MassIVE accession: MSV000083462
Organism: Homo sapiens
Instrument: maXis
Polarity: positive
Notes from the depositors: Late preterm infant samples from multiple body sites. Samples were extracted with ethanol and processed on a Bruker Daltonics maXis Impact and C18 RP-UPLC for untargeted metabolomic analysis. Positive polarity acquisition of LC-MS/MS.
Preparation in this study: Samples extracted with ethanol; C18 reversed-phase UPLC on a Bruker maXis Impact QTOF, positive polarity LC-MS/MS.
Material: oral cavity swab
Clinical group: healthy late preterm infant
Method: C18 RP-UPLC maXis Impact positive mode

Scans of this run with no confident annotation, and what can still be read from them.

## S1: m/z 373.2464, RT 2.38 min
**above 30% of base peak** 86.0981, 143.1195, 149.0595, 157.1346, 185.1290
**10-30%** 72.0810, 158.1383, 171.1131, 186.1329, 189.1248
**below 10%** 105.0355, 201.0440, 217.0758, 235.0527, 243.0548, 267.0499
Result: Ranked ion formulas (unconfirmed): C22H33N2O3+ 0.14. By mass alone: 86.0981 C5H12N+, 72.0810 C4H10N+.

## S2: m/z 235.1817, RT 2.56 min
**above 30% of base peak** 84.0819 [C5H10N+], 86.0972 [C5H12N+]
**10-30%** 150.0921 [C9H12NO+]
**below 10%** 85.0859, 87.0990, 97.0664, 105.0352 [C7H5O+], 105.0697, 107.0746, 111.0826, 123.0812, 132.0833, 151.0779, 215.0287
Result: Ion C14H23N2O+, likely [M+H]+ of C14H22N2O; structure open. A better scan would help confirm this. Estimated probability 0.82.

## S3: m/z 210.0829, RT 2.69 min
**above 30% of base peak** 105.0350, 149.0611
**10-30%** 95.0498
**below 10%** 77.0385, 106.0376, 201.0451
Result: Ion C11H13O4+, likely [M+H]+ of C11H12O4; structure open. What was isolated is the M+1 isotope of that ion. Estimated probability 0.82.

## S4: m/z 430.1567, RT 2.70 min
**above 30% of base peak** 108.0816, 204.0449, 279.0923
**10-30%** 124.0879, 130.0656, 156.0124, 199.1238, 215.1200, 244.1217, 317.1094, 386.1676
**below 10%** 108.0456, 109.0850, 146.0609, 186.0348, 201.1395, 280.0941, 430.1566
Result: Ranked ion formulas (unconfirmed): C24H26NNaO3P+ 0.33. Neutral losses: CO2 to 386.1676.

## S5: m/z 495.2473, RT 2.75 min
**above 30% of base peak** 120.0819 [C8H10N+], 166.0873 [C9H12NO2+], 173.1302 [C8H17N2O2+], 183.1133 [C9H15N2O2+], 203.1039 [C8H15N2O4+], 231.1036 [C14H15O3+], 277.1207 [C14H17N2O4+]
**10-30%** 72.0822 [C4H10N+], 102.0546 [C4H8NO2+], 128.1087 [C7H14NO+], 140.0698, 185.0957 [C13H13O+], 201.1255 [C9H17N2O3+], 204.1068, 213.0884 [C9H13N2O4+], 278.1246, 283.1205 [C14H19O6+], 312.1562 [C14H22N3O5+]
Result: Ion C23H35N4O8+, likely [M+H]+ of C23H34N4O8; structure open. Estimated probability 0.90.
Chance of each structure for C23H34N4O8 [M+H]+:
  19% CC(C)C(N)C(=O)NC(C(=O)NC(CCC(=O)O)C(=O)NC(Cc1ccccc1)C(=O)O)C(C)O (in silico)
  81% other

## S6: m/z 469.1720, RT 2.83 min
**above 30% of base peak** 181.0526, 185.0410, 234.0885, 261.1118
**10-30%** 107.0486, 149.0586, 163.0715, 167.0708 [C9H11O3+], 195.1034 [C11H15O3+], 233.0832 [C13H13O4+], 235.0959, 259.0838 [C11H15O7+], 277.1105 [C15H17O5+], 281.1375, 285.0655, 287.0965 [C9H19O10+], 441.1737 [C19H30NaO10+], 469.1686 [precursor]
Result: Ion C20H30NaO11+, likely [M+Na]+ of C20H30O11; structure open. A better scan would help confirm this. Estimated probability 0.78.
Chance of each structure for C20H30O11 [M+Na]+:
  29% COc1cc(C=CCO)cc(OC)c1OC(CO)COC1OC(CO)C(O)C(O)C1O
  71% other

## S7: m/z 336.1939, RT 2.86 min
**above 30% of base peak** 72.0819 [C4H10N+], 120.0817 [C8H10N+], 143.1184 [C7H15N2O+], 166.0874 [C9H12NO2+]
**10-30%** 237.1252 [C12H17N2O3+]
**below 10%** 103.0546, 105.0348 [C7H5O+], 121.0843, 131.0485, 144.1206, 149.0607 [C9H9O2+], 150.0640, 167.0332, 167.0884, 171.1147 [C8H15N2O2+], 181.0531, 191.1197 [C11H15N2O+], 215.0227
Result: [M+H]+ of C17H25N3O4; a weak lead is Ala-Val-Phe, CC(N)C(=O)NC(C(=O)NC(Cc1ccccc1)C(=O)O)C(C)C or something close to it. Likely class: Polypeptides. A better scan would help confirm this. Estimated probability 0.52.
Chance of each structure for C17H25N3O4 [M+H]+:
  20% Ala-Val-Phe, CC(N)C(=O)NC(C(=O)NC(Cc1ccccc1)C(=O)O)C(C)C
  6% Val-Ala-Phe, CC(NC(=O)C(N)C(C)C)C(=O)NC(Cc1ccccc1)C(=O)O
  74% other

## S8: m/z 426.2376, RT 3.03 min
**above 30% of base peak** 120.0817 [C8H10N+], 166.0878 [C9H12NO2+], 253.1679
**10-30%** 72.0832, 86.0970 [C5H12N+], 231.0580, 241.1320, 270.1967 [C17H24N3+]
**below 10%** 121.0857, 149.0613 [C9H9O2+], 167.0941, 185.1092 [C12H13N2+], 211.1464, 249.0650, 254.1706, 269.1261 [C16H17N2O2+], 371.2373 [C22H31N2O3+], 399.2408
Result: Ion formula probably C24H32N3O4+. Estimated probability 0.56.
